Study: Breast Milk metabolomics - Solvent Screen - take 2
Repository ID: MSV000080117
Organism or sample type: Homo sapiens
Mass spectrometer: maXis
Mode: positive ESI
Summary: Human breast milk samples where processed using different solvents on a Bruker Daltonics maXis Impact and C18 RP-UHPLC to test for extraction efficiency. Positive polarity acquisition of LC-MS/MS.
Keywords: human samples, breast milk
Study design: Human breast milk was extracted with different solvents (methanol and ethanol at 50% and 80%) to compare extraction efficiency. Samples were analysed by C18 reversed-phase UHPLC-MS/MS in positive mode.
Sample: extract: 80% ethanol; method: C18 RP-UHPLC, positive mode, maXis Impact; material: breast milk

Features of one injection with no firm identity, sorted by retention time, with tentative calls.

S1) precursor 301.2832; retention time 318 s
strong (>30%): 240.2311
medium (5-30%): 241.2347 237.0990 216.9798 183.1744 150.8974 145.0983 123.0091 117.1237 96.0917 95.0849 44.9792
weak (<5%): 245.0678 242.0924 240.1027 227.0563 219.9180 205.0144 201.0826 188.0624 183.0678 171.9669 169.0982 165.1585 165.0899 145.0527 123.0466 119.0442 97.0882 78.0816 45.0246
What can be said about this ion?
[M+H]+ of C17H36N2O2; a weak lead is lauramidopropyl dimethylamine oxide, CCCCCCCCCCCC(=O)NCCC[N+](C)(C)[O-] or something close to it.
Ranked candidates: lauramidopropyl dimethylamine oxide, CCCCCCCCCCCC(=O)NCCC[N+](C)(C)[O-] as [M+H]+ (0.40) | 3-(dodecanoylamino)propyl-hydroxy-dimethylazanium, CCCCCCCCCCCC(=O)NCCC[N+](C)(C)O as [M]+ (0.06) | N-[3-(1-hydroxyethylamino)propyl]dodecanamide, CCCCCCCCCCCC(=O)NCCCNC(C)O as [M+H]+ (0.03) | N-[3-(2-hydroxyethylamino)propyl]dodecanamide, CCCCCCCCCCCC(=O)NCCCNCCO as [M+H]+ (0.03) | none of these (0.48)
Assigned peaks: m/z 95.0849 C7H11+ | m/z 145.0983 C6H13N2O2+ | m/z 183.1744 C12H23O+ | m/z 240.2311 C15H30NO+ (loss of C2H7NO)

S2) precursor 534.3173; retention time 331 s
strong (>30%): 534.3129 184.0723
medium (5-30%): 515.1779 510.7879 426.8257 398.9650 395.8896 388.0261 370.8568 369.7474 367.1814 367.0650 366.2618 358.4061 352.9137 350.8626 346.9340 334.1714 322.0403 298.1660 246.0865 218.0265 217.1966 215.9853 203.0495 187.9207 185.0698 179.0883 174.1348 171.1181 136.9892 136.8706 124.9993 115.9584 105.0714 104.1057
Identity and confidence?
Tentative composition C26H49NO8P+. This scan alone may not settle the call.
Assigned peaks: m/z 104.1057 C5H14NO+ | m/z 105.0714 C8H9+ | m/z 124.9993 C2H6O4P+ | m/z 171.1181 C13H15+ | m/z 184.0723 C5H15NO4P+ | m/z 217.1966 C16H25+ | m/z 298.1660 C15H24NO5+ | m/z 366.2618 C21H36NO4+ | m/z 534.3129 C26H49NO8P+ precursor

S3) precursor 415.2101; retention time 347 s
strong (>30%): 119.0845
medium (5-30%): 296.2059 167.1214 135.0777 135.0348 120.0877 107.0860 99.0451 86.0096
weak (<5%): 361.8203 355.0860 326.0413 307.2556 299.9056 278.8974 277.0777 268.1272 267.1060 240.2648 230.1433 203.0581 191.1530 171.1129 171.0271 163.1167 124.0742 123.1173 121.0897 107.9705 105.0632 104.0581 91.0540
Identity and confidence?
C22H32NaO6+; most likely C22H32O6 as [M+Na]+. No structure assigned.
Ranked candidates for C22H32O6 [M+Na]+: CC(=O)OC1(C)C(OC(=O)C2(C)OC2C)CCC2(C)CC(=O)C(=C(C)C)CC21 (0.45) | none of these (0.55)
Assigned peaks: m/z 91.0540 C7H7+ | m/z 99.0451 C5H7O2+ | m/z 107.0860 C8H11+ | m/z 123.1173 C9H15+ | m/z 135.0777 C7H12NaO+

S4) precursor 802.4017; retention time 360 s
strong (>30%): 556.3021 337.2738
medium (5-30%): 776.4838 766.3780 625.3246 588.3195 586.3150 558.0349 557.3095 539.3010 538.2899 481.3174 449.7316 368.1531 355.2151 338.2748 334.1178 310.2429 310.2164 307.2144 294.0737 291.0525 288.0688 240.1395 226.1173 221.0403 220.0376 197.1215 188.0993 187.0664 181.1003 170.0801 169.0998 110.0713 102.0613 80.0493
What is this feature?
Mass differences fit 2 H2O to 766.3780.

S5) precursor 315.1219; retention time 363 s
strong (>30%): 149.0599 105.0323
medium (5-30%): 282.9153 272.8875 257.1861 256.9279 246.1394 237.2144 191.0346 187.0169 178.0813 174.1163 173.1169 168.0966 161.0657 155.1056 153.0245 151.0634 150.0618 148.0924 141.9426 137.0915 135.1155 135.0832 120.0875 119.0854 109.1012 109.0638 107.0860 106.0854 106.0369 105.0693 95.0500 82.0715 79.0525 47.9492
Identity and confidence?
Tentatively Diethylene glycol dibenzoate, O=C(OCCOCCOC(=O)c1ccccc1)c1ccccc1 (C18H18O5, [M+H]+).
Ranked candidates for C18H18O5 [M+H]+: Diethylene glycol dibenzoate, O=C(OCCOCCOC(=O)c1ccccc1)c1ccccc1 (0.63) | none of these (0.37)
Assigned peaks: m/z 79.0525 C6H7+ | m/z 95.0500 C6H7O+ | m/z 105.0323 C7H5O+ | m/z 105.0693 C8H9+ | m/z 107.0860 C8H11+ | m/z 109.0638 C7H9O+ | m/z 109.1012 C8H13+ | m/z 119.0854 C9H11+ | m/z 135.1155 C10H15+ | m/z 149.0599 C9H9O2+ | m/z 191.0346 C10H7O4+

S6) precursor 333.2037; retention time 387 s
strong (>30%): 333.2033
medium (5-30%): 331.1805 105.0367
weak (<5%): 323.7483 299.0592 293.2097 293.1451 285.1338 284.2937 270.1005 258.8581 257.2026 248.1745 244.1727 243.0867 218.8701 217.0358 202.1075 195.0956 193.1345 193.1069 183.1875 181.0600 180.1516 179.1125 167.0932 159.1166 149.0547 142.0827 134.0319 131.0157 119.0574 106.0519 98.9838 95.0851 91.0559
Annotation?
Tentative composition C18H30NaO4+. Another ion of the same compound would help confirm this.

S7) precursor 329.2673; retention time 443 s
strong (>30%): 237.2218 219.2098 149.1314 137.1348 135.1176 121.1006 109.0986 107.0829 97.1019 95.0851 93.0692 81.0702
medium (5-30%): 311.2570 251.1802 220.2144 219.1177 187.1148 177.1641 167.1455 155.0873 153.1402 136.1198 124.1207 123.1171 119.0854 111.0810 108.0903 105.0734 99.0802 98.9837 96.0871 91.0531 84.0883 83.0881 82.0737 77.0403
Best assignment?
C19H37O4+; most likely C19H36O4 as [M+H]+. No structure assigned. Likely class: Glycerolipids.
Assigned peaks: m/z 77.0403 C6H5+ | m/z 81.0702 C6H9+ | m/z 91.0531 C7H7+ | m/z 93.0692 C7H9+ | m/z 95.0851 C7H11+ | m/z 97.1019 C7H13+ | m/z 99.0802 C6H11O+ | m/z 111.0810 C7H11O+ | m/z 119.0854 C9H11+ | m/z 121.1006 C9H13+ | m/z 123.1171 C9H15+ | m/z 135.1176 C10H15+ | m/z 149.1314 C11H17+ | m/z 177.1641 C13H21+ | m/z 219.2098 C16H27+ | m/z 237.2218 C16H29O+ (loss of C3H8O3) | m/z 311.2570 C19H35O3+ (loss of H2O)

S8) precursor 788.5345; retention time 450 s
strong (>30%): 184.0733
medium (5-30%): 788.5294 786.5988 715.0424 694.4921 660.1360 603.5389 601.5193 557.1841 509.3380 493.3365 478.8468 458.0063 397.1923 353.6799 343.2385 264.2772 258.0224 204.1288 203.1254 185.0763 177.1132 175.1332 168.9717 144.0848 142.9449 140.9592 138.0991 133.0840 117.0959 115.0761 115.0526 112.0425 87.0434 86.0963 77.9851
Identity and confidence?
Low-mass fragments fit 87.0434 C4H7O2+, 86.0963 C5H12N+.

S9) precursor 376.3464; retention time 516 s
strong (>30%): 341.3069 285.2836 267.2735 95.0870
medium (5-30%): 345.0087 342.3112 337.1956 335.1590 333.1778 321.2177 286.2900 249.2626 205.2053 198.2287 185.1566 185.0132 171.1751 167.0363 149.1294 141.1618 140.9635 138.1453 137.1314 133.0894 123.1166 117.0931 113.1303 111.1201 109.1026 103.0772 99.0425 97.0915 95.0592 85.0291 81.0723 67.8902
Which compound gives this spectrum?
Mass differences fit H2O + NH3 to 341.3069, C3H9NO2 to 285.2836. Low-mass fragments fit 141.1618 C10H21+, 109.1026 C8H13+, 95.0870 C7H11+, 85.0291 C4H5O2+.

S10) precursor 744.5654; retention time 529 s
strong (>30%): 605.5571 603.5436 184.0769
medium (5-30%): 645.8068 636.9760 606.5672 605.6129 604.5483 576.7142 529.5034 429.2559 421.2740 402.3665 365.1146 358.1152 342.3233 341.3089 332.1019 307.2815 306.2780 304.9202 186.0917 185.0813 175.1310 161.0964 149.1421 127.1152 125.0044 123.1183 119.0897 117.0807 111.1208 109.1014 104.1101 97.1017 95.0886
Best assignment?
Mass differences fit C2H8NO4P to 603.5436. Low-mass fragments fit 123.1183 C9H15+, 97.1017 C7H13+.

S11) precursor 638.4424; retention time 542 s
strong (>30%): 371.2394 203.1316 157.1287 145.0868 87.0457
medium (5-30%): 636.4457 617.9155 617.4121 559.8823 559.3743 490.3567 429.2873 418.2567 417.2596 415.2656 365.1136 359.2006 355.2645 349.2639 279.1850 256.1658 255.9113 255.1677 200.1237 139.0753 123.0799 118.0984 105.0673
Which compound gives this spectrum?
Low-mass fragments fit 118.0984 C4H12N3O+, 87.0457 C4H7O2+.

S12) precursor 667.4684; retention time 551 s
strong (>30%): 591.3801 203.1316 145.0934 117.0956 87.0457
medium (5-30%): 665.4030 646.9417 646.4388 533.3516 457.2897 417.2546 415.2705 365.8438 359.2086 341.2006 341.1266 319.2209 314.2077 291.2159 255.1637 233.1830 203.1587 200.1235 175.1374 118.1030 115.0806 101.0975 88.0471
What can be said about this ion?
Low-mass fragments fit 101.0975 C6H13O+, 87.0457 C4H7O2+.

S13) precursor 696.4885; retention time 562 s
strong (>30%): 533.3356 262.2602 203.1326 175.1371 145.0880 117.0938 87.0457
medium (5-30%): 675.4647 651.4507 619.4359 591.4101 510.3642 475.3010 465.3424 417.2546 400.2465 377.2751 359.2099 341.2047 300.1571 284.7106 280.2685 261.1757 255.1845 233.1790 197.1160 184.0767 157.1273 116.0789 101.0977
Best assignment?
Low-mass fragments fit 101.0977 C6H13O+, 87.0457 C4H7O2+.

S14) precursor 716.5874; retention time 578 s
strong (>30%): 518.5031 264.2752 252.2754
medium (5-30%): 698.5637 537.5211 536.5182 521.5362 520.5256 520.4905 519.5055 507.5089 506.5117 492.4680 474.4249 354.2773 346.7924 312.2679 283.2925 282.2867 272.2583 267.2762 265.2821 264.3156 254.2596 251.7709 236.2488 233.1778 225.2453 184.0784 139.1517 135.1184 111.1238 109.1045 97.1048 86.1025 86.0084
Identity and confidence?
Mass differences fit C6H12O6 to 536.5182. Low-mass fragments fit 135.1184 C10H15+.

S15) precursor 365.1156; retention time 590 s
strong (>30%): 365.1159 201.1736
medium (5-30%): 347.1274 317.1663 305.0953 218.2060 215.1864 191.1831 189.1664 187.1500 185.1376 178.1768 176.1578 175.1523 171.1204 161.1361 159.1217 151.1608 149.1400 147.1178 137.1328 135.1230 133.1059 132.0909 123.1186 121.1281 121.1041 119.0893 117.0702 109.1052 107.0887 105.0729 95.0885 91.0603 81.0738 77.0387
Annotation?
Mass differences fit C2H4O2 to 305.0953. Low-mass fragments fit 149.1400 C5H17N4O+, 137.1328 C10H17+, 117.0702 C9H9+.

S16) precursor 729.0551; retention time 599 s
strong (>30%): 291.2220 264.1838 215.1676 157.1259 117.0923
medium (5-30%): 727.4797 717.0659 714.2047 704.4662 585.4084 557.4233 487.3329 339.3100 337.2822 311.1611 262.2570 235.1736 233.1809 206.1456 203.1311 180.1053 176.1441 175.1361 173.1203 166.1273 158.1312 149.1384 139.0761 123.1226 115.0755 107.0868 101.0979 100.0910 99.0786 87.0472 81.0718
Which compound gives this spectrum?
Low-mass fragments fit 149.1384 C5H17N4O+, 117.0923 C6H13O2+, 107.0868 C8H11+.
